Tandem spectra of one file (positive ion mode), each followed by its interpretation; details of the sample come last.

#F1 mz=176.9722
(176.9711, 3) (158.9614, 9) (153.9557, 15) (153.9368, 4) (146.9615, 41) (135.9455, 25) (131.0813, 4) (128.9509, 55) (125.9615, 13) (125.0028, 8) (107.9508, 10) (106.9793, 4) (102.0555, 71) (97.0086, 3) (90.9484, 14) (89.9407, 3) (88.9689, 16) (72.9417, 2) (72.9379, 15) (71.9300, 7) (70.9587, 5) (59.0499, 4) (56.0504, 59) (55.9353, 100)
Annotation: Likely iron adduct ion: FeC3H7NO4+. This scan alone may not settle the call. Retention time: 192 s.

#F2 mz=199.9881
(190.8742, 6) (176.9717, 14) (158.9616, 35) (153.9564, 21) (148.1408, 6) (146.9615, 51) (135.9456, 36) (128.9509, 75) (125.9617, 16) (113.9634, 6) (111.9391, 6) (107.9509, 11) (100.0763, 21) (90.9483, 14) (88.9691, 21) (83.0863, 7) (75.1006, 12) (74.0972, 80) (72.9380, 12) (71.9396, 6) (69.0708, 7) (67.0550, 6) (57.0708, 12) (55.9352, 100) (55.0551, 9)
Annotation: Reads as inorganic or metal-containing ion. Retention time: 193 s.

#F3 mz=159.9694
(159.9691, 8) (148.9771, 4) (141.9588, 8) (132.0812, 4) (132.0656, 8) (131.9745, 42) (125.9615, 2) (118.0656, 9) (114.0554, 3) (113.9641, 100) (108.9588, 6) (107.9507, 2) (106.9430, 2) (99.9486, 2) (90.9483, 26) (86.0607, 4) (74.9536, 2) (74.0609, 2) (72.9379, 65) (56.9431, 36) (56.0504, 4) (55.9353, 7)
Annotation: Reads as inorganic or metal-containing ion. Retention time: 195 s.

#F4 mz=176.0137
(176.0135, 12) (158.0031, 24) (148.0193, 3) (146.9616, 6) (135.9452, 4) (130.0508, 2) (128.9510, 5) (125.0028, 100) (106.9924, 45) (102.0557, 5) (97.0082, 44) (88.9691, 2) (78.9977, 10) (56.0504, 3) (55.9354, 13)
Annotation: Mass differences fit H2O to 158.0031. Retention time: 195 s.

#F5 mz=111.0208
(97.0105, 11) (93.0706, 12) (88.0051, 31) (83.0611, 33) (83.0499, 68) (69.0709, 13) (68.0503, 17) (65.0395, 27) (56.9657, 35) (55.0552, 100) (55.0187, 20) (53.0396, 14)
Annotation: By mass alone: 55.0187 C3H3O+. Retention time: 197 s.

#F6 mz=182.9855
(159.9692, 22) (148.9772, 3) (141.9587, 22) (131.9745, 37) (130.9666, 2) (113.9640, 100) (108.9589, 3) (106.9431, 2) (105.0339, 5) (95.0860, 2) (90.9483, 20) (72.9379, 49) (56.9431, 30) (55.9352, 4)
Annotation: Reads as inorganic or metal-containing ion. Retention time: 201 s.

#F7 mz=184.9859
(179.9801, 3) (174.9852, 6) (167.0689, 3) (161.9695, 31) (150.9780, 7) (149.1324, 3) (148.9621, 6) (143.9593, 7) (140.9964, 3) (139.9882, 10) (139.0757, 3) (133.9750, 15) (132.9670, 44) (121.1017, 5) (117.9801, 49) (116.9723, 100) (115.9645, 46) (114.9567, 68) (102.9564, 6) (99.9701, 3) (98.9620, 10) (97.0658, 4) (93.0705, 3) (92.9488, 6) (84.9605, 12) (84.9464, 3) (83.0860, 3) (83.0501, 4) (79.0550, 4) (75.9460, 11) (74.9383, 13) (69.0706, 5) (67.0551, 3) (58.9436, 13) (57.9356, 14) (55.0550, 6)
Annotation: Reads as inorganic or metal-containing ion. Retention time: 202 s.

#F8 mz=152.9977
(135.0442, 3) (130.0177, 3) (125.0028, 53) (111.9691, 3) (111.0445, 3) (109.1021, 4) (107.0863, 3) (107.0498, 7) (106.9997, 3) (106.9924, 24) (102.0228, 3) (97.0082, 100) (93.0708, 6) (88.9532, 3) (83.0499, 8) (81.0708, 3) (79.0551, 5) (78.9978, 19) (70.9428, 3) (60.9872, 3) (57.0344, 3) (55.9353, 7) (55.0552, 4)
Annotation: Reads as metal adduct ion. Retention time: 205 s.

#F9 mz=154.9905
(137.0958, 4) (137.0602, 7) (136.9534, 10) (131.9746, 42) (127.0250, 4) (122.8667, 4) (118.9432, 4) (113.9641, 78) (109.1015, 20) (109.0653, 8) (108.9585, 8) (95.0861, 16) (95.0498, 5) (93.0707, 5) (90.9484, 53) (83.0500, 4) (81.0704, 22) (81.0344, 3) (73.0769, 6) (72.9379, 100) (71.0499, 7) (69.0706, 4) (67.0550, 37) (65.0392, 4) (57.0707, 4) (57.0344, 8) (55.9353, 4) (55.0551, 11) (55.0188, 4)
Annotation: Likely iron adduct ion: FeC4H7N2O+. Retention time: 206 s.

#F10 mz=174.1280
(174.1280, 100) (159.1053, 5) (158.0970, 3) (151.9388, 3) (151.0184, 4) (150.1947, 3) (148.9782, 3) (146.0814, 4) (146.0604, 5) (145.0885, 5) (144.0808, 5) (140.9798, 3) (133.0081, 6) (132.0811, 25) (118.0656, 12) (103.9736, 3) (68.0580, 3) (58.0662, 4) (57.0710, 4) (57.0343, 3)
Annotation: Composition C12H16N+; not identified further. This scan alone may not settle the call. Retention time: 209 s.
Assigned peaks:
  174.1280 = C12H16N+ precursor
  159.1053 = C11H13N+•
  158.0970 = C11H12N+
  145.0885 = C10H11N+•
  144.0808 = C10H10N+
  132.0811 = C9H10N+
  118.0656 = C8H8N+
  58.0662 = C3H8N+
  57.0710 = C4H9+
Structure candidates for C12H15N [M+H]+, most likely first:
  2,2,4-Trimethyl-1,2-dihydroquinoline, CC1=CC(C)(C)Nc2ccccc21: 36%
  other: 64%

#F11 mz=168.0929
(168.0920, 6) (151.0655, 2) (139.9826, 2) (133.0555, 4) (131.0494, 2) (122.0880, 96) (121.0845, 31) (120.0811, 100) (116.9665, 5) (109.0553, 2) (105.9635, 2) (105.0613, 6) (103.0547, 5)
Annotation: Mass differences fit CH2O2 to 122.0880. By mass alone: 103.0547 C8H7+. Retention time: 211 s.

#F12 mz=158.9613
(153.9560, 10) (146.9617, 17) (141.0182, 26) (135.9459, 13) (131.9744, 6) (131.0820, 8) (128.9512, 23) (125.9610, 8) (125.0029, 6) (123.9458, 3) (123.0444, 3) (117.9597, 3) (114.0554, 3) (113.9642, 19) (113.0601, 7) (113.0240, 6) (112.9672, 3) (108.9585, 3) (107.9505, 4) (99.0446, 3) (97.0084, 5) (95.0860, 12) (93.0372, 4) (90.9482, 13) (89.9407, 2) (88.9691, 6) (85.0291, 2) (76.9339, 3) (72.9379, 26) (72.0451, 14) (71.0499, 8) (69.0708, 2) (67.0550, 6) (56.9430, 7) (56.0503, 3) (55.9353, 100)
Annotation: Likely iron adduct ion: FeC3H5NO3+. Retention time: 212 s.

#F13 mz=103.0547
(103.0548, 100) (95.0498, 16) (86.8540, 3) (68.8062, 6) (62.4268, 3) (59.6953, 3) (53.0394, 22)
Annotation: Composition C8H7+; not identified further. This scan alone may not settle the call. Retention time: 214 s.

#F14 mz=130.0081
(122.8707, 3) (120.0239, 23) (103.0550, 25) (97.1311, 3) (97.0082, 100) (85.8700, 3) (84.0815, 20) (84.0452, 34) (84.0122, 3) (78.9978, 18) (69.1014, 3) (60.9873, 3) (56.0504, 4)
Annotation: Likely aluminium adduct ion: AlC3H5NO3+. Retention time: 215 s.

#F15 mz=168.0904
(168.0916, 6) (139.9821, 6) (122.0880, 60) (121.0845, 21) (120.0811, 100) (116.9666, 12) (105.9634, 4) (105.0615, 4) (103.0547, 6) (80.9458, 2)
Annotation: By mass alone: 120.0811 C8H10N+, 103.0547 C8H7+. Commonly read as 120.0811 (phenylalanine immonium), though other structures fit. Retention time: 217 s.

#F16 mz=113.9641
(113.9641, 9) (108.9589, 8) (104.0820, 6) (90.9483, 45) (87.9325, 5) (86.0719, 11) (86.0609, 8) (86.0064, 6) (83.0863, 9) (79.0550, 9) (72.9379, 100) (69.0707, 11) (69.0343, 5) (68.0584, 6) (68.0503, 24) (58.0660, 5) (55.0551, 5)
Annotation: Likely iron adduct ion: FeC2H4NO+. Retention time: 220 s.

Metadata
Organism or sample type: Mus musculus domesticus
Mass spectrometer: Q Exactive
Material: serum
Title: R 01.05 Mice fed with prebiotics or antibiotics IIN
